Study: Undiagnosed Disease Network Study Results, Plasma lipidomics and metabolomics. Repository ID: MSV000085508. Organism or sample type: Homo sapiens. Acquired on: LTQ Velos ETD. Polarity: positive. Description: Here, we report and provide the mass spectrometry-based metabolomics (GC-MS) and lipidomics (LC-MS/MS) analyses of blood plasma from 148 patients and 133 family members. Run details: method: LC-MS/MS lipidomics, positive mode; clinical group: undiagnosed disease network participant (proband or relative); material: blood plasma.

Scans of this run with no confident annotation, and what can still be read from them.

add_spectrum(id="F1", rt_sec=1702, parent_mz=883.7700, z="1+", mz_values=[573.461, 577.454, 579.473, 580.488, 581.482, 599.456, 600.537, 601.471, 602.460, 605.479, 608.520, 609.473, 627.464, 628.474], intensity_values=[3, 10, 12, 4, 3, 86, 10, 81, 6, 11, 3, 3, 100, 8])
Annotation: Ion formula C55H104NaO6+; adduct and structure open. This scan alone may not settle the call. Some main peaks are unassigned, so the spectrum may be mixed.

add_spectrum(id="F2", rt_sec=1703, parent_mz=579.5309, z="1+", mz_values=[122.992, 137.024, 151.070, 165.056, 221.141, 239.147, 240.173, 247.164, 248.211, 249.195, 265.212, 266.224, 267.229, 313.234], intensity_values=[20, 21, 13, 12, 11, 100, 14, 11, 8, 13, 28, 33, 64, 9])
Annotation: Ion formula C37H71O4+; adduct and structure open. This scan alone may not settle the call.

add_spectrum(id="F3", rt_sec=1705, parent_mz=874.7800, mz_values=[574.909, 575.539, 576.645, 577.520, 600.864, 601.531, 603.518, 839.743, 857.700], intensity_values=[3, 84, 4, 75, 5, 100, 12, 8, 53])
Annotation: Tentative composition C55H104NO6+.
Fragment ions: 603.518 = C38H69NO4+•; 577.520 = C37H69O4+; 575.539 = C38H71O3+

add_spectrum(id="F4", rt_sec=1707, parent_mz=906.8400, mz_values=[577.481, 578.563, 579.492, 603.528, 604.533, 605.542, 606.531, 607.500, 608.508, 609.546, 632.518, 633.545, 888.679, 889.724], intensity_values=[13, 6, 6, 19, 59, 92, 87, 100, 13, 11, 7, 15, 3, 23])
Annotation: Tentative composition C57H110NO6+. The selected precursor is its M+2 isotope peak.

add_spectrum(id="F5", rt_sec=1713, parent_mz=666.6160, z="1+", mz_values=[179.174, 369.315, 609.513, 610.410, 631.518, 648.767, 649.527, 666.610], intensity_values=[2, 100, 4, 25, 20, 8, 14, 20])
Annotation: Probably CE 18:2, C45H76O2, as [M+NH4]+. This scan alone may not settle the call.
Fragment ions: 666.610 = precursor; 369.315 = C26H41O+

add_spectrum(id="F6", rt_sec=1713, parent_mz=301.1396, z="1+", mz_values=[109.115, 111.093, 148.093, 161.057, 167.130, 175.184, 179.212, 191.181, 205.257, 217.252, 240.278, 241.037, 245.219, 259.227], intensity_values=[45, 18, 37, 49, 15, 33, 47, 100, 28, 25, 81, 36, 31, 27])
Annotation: Tentative composition C16H22NaO4+. This scan alone may not settle the call.

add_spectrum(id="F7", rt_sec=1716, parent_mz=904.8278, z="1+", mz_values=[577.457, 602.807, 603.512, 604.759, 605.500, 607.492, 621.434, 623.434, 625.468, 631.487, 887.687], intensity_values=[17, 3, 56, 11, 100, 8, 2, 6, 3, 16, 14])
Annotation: Ion formula C57H110NO6+; adduct and structure open. This scan alone may not settle the call.

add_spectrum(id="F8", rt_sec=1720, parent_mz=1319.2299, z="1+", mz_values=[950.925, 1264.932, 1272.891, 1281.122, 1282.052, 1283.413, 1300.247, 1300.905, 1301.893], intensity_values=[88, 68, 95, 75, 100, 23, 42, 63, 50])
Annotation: Ion formula C90H160NO4+; adduct and structure open. Another ion of the same compound would help confirm this.

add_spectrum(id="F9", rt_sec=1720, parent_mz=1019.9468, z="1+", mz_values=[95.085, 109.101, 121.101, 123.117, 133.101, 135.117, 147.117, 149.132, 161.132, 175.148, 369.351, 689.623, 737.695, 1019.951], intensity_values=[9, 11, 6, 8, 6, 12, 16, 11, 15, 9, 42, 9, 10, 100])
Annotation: Ion C72H123O2+, likely [M+H]+ of C72H122O2; structure open. This scan alone may not settle the call.
Ranked candidates for C72H122O2 [M+H]+: CC(C)CCCC(C)C1CCC2C3CC=C4CC(CCCCCCCCC=CCCCCCCCC(=O)OC5CCC6(C)C(=CCC7C6CCC6(C)C(C(C)CCCC(C)C)CCC76)C5)CCC4(C)C3CCC12C: 0.25; not listed: 0.75
Fragment ions: 1019.951 = precursor; 737.695 = C54H89+; 689.623 = C48H81O2+; 369.351 = C27H45+; 175.148 = C13H19+; 161.132 = C12H17+; 149.132 = C11H17+; 147.117 = C11H15+; 135.117 = C10H15+; 133.101 = C10H13+; 123.117 = C9H15+; 121.101 = C9H13+; 109.101 = C8H13+; 95.085 = C7H11+

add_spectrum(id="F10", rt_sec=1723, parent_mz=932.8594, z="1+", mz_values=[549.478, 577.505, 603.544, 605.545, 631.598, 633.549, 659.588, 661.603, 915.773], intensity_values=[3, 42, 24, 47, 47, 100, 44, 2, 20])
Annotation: Ion formula C59H114NO6+; adduct and structure open.

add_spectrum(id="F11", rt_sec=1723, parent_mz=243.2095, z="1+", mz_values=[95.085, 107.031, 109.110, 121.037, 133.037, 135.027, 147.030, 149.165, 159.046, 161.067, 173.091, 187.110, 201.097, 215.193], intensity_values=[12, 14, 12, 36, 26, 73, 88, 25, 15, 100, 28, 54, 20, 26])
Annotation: Ion formula C18H27+; adduct and structure open. This scan alone may not settle the call. Some main peaks are unassigned, so the spectrum may be mixed.

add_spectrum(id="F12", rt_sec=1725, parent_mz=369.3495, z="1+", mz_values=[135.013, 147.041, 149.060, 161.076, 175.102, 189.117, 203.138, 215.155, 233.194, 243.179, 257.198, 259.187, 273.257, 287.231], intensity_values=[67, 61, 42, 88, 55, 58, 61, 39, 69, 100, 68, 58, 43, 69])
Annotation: Ion formula C27H45+; adduct and structure open. This scan alone may not settle the call. Some main peaks are unassigned, so the spectrum may be mixed.

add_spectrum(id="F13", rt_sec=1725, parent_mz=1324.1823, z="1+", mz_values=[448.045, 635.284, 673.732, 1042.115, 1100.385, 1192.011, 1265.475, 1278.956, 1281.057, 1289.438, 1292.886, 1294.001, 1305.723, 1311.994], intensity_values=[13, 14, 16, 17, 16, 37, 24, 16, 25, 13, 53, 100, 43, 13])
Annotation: Ion formula C90H156NaO4+; adduct and structure open. Another ion of the same compound would help confirm this.

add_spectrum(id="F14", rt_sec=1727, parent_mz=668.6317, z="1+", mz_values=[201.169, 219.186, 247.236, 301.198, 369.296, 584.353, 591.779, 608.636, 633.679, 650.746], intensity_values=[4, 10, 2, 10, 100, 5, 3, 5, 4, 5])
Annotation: Ion formula C45H82NO2+; adduct and structure open. This scan alone may not settle the call. Some main peaks are unassigned, so the spectrum may be mixed.

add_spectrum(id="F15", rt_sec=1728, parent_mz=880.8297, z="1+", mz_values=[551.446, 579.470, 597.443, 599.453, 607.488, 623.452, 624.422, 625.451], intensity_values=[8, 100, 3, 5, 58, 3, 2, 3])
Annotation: Ion formula C55H110NO6+; adduct and structure open. This scan alone may not settle the call. Some main peaks are unassigned, so the spectrum may be mixed.

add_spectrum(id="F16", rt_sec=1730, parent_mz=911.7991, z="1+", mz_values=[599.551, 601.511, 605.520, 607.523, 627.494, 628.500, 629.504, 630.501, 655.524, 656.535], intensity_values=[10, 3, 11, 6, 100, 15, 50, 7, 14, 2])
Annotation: Tentative composition C57H108NaO6+.
Fragment ions: 655.524 = C40H72NaO5+; 627.494 = C38H68NaO5+

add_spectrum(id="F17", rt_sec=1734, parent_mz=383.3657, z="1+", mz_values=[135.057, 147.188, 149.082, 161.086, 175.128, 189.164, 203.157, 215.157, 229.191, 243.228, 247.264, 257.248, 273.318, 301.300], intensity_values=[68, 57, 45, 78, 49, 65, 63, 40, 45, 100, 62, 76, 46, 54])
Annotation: Ion formula C28H47+; adduct and structure open. This scan alone may not settle the call. Some main peaks are unassigned, so the spectrum may be mixed.

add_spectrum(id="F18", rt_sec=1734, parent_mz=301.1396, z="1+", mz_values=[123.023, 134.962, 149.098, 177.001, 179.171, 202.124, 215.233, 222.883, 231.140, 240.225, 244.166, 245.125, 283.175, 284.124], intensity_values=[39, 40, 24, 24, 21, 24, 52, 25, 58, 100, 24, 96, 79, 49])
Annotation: Tentative composition C16H22NaO4+. This scan alone may not settle the call.

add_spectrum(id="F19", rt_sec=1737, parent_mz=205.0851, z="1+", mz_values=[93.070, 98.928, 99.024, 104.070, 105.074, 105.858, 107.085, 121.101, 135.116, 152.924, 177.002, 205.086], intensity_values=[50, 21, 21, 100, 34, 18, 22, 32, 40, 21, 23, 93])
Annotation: Ion formula C12H13O3+; adduct and structure open. This scan alone may not settle the call.

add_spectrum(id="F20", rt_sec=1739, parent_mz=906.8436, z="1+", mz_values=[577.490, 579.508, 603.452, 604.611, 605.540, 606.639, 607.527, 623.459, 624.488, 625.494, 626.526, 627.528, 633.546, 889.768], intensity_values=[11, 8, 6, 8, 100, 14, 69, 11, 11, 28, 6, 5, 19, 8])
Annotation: Ion formula C57H112NO6+; adduct and structure open.

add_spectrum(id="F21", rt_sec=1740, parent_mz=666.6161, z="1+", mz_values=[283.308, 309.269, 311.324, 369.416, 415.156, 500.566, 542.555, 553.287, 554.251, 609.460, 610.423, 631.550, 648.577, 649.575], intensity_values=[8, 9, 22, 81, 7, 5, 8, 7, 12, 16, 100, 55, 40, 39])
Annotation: Tentative composition C45H80NO2+. This scan alone may not settle the call. Some main peaks are unassigned, so the spectrum may be mixed.

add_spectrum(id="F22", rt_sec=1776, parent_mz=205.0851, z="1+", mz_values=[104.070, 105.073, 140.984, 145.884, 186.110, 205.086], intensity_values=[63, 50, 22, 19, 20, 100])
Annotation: Tentative composition C12H13O3+. This scan alone may not settle the call.

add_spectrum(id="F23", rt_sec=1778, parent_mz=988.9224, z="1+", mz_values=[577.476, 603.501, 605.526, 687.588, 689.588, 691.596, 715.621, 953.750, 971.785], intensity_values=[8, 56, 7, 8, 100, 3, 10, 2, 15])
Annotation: Ion formula C63H122NO6+; adduct and structure open. This scan alone may not settle the call. Some main peaks are unassigned, so the spectrum may be mixed.

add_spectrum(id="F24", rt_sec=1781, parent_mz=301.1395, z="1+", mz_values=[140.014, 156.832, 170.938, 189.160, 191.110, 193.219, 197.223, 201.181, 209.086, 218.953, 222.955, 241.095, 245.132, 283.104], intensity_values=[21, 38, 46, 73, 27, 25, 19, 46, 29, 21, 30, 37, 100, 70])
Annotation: Tentative composition C16H22NaO4+. This scan alone may not settle the call.

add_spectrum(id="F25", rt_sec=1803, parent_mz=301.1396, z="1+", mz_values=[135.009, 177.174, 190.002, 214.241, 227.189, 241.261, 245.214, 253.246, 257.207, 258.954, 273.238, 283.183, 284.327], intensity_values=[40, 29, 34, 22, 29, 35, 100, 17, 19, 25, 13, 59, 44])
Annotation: Tentative composition C16H22NaO4+.

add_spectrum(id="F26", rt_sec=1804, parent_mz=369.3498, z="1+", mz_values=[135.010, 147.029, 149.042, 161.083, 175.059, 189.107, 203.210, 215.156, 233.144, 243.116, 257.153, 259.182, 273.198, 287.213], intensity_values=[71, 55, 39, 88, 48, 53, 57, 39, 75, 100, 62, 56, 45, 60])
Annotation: Ion formula C27H45+; adduct and structure open. This scan alone may not settle the call. Some main peaks are unassigned, so the spectrum may be mixed.

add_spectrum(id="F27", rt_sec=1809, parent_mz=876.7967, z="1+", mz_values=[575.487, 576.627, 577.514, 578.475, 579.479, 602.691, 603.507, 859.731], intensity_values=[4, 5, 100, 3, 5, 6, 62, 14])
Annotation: Ion formula C55H106NO6+; adduct and structure open.

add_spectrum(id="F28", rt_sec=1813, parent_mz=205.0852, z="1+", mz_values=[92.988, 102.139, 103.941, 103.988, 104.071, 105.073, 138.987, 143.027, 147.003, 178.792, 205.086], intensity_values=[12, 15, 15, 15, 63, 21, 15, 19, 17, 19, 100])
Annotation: Tentative composition C12H13O3+. This scan alone may not settle the call.

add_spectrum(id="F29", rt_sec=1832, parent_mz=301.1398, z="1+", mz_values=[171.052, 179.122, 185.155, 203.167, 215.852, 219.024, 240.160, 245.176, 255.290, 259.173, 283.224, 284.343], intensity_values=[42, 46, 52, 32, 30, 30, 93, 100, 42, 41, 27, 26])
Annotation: Tentative composition C16H22NaO4+. This scan alone may not settle the call.
